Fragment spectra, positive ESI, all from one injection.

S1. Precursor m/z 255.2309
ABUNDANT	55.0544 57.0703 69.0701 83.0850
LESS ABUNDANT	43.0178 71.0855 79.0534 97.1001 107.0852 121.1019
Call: Low-mass fragments fit 83.0850 C6H11+, 71.0855 C5H11+, 69.0701 C5H9+, 55.0544 C4H7+, 43.0178 C2H3O+.

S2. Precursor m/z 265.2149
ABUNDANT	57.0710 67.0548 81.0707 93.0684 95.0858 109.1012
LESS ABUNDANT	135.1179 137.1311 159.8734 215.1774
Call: Low-mass fragments fit 109.1012 C8H13+, 95.0858 C7H11+.

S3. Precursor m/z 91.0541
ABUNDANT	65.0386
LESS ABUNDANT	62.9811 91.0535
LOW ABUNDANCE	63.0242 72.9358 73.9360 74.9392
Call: Formula candidates: C7H7+ 0.80. Low-mass fragments fit 65.0386 C5H5+.

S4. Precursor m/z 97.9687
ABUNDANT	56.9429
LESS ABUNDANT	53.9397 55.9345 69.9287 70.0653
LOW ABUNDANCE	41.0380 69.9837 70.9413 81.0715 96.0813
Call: Likely inorganic or metal-containing ion. Confidence 0.80.

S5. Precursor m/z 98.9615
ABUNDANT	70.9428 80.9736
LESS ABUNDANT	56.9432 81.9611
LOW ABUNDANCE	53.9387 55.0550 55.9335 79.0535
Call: Likely inorganic or metal-containing ion. Confidence 0.80.

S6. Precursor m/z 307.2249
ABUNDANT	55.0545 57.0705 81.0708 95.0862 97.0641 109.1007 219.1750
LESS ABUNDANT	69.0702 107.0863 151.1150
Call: Low-mass fragments fit 109.1007 C8H13+, 69.0702 C5H9+, 55.0545 C4H7+.

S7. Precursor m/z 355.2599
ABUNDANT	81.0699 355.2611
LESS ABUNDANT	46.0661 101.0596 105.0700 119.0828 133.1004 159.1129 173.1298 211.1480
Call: Low-mass fragments fit 159.1129 C7H15N2O2+, 105.0700 C8H9+, 101.0596 C5H9O2+, 81.0699 C6H9+.

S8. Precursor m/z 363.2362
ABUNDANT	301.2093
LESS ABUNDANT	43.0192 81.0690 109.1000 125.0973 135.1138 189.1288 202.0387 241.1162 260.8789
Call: Unassigned.

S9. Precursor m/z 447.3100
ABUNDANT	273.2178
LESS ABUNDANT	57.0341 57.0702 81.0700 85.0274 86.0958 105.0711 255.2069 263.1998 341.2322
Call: Low-mass fragments fit 86.0958 C5H12N+, 81.0700 C6H9+, 57.0702 C4H9+.

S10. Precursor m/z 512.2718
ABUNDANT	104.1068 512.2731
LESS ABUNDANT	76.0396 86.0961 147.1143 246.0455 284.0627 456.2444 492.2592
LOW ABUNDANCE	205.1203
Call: Low-mass fragments fit 104.1068 C5H14NO+, 86.0961 C5H12N+, 76.0396 C2H6NO2+.

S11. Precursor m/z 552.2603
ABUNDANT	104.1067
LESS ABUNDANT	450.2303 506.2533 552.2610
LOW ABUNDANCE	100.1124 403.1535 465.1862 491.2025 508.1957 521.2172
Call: Formula candidates: C26H43NNaO8S+ 0.19. Precursor loses CH2O2 to 506.2533. Low-mass fragments fit 104.1067 C5H14NO+, 100.1124 C6H14N+.

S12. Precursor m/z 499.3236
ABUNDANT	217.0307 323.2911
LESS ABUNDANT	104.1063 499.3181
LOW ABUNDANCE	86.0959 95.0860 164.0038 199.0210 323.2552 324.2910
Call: Precursor loses C6H8O6 to 323.2911. Low-mass fragments fit 86.0959 C5H12N+.

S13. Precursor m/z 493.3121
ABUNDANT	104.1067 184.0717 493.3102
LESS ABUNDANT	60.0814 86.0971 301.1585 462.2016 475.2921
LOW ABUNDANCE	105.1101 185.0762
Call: Low-mass fragments fit 104.1067 C5H14NO+.

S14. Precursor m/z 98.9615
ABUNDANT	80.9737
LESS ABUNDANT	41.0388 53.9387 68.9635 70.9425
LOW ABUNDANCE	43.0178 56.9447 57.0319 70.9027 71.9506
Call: Likely inorganic or metal-containing ion. Confidence 0.80.

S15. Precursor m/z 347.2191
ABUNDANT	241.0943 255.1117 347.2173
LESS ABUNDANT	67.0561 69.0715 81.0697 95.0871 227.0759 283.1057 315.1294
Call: Low-mass fragments fit 81.0697 C6H9+.

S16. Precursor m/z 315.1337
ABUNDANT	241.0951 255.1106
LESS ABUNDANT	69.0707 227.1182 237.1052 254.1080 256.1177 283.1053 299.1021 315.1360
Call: C17H19N2O4+; most likely C17H18N2O4 as [M+H]+. No structure assigned.

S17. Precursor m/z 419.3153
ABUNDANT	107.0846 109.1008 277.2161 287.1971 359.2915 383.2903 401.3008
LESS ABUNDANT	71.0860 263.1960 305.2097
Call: Low-mass fragments fit 109.1008 C8H13+.

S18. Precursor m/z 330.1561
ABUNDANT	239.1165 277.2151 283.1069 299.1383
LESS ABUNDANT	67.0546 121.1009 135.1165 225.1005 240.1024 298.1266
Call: Low-mass fragments fit 135.1165 C10H15+, 121.1009 C9H13+.

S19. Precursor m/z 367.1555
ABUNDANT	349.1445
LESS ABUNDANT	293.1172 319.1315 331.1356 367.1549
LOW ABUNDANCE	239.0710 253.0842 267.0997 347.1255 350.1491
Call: Formula candidates: C20H20FN4O2+ 0.32. Precursor loses H2O to 349.1445.

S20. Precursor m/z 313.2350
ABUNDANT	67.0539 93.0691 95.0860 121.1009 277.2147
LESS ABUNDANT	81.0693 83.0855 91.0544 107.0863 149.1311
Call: Low-mass fragments fit 91.0544 C7H7+, 83.0855 C6H11+, 81.0693 C6H9+, 67.0539 C5H7+.

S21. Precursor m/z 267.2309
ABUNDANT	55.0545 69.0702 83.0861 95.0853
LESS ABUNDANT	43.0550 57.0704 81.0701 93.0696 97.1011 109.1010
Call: Low-mass fragments fit 109.1010 C8H13+, 97.1011 C7H13+, 95.0853 C7H11+, 93.0696 C7H9+, 81.0701 C6H9+, 69.0702 C5H9+, 55.0545 C4H7+.

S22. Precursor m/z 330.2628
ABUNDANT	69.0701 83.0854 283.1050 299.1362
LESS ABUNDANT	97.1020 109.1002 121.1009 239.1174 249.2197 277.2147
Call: Ion formula probably C18H36NO4+.

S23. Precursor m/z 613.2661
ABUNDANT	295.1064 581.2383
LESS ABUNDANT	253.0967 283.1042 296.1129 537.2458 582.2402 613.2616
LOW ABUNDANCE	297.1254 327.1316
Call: C34H37N4O7+; most likely C34H36N4O7 as [M+H]+. No structure assigned. Likely class: Tetrapyrroles and derivatives. Confidence 0.75.
Peak assignments: 613.2616 C34H37N4O7+ (precursor) | 581.2383 C33H33N4O6+ (loss of CH4O) | 296.1129 C14H18NO6+ | 295.1064 C17H15N2O3+ | 253.0967 C15H13N2O2+

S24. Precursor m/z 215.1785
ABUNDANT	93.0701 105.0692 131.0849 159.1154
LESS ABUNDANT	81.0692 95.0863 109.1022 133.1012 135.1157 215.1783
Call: Precursor loses C4H8 to 159.1154. Low-mass fragments fit 133.1012 C10H13+, 131.0849 C10H11+, 93.0701 C7H9+.

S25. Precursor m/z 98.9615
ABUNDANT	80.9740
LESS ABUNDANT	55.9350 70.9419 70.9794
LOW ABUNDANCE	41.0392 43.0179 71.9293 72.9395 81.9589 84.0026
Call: Likely inorganic or metal-containing ion. Confidence 0.80.

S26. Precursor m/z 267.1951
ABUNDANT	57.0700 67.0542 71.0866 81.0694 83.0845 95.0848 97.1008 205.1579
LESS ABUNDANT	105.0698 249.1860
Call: C16H27O3+; most likely C16H26O3 as [M+H]+. No structure assigned. Confidence 0.84.
Candidates for C16H26O3 [M+H]+, with the chance of each: 5-Hexyl-2-furanhexanoic acid, CCCCCCc1ccc(CCCCCC(=O)O)o1: 6% | 3,4-Dimethyl-5-propyl-2-furanheptanoic acid, CCCc1oc(CCCCCCC(=O)O)c(C)c1C: 4% | 3,4-Dimethyl-5-pentyl-2-furanpentanoic acid, CCCCCc1oc(CCCCC(=O)O)c(C)c1C: 4% | not listed: 86%
Peak assignments: 205.1579 C14H21O+ (loss of C2H6O2) | 105.0698 C8H9+ (loss of C8H18O3) | 97.1008 C7H13+ (loss of C9H14O3) | 95.0848 C7H11+ (loss of C9H16O3) | 83.0845 C6H11+ (loss of C10H16O3) | 81.0694 C6H9+ (loss of C10H18O3) | 67.0542 C5H7+ | 57.0700 C4H9+

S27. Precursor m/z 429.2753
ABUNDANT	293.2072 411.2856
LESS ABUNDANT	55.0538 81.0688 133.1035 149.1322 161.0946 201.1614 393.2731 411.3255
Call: Low-mass fragments fit 149.1322 C11H17+, 55.0538 C4H7+.

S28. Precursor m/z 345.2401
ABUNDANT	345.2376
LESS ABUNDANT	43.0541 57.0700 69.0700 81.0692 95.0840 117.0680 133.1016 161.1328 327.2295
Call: Ion formula probably C20H34NaO3+. Confidence 0.60.
Peak assignments: 345.2376 C20H34NaO3+ (precursor) | 327.2295 C20H32NaO2+ (loss of H2O) | 161.1328 C12H17+ (loss of C8H17NaO3) | 133.1016 C10H13+ | 81.0692 C6H9+ | 69.0700 C5H9+ | 57.0700 C4H9+ | 43.0541 C3H7+

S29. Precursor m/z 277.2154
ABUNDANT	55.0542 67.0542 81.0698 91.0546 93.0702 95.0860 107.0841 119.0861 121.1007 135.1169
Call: Low-mass fragments fit 135.1169 C10H15+, 121.1007 C9H13+, 93.0702 C7H9+, 81.0698 C6H9+, 67.0542 C5H7+, 55.0542 C4H7+.

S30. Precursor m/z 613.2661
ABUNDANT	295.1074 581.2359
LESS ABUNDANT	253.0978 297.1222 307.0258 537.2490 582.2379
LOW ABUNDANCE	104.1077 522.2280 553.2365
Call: C34H37N4O7+; most likely C34H36N4O7 as [M+H]+. No structure assigned.

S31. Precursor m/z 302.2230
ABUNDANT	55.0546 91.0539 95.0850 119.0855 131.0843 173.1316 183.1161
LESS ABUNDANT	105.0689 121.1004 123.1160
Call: Low-mass fragments fit 119.0855 C9H11+, 95.0850 C7H11+, 91.0539 C7H7+.

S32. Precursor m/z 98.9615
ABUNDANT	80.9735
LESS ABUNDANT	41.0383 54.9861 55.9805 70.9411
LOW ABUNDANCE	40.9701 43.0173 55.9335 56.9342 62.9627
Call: Likely inorganic or metal-containing ion. Confidence 0.80.

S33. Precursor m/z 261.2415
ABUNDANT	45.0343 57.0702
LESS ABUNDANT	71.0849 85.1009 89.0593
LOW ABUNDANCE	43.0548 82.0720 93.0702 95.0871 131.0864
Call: Low-mass fragments fit 89.0593 C4H9O2+, 85.1009 C6H13+, 57.0702 C4H9+.

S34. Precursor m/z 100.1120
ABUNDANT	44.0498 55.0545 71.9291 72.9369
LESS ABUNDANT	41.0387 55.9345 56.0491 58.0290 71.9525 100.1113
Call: C6H14N+; most likely C6H13N as [M+H]+. No structure assigned.

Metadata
Source: Homo sapiens
Mass spectrometer: 6545 Q-TOF LC/MS
Data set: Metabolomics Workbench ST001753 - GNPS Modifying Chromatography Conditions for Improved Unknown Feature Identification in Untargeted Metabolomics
Keywords: GNPS
MassIVE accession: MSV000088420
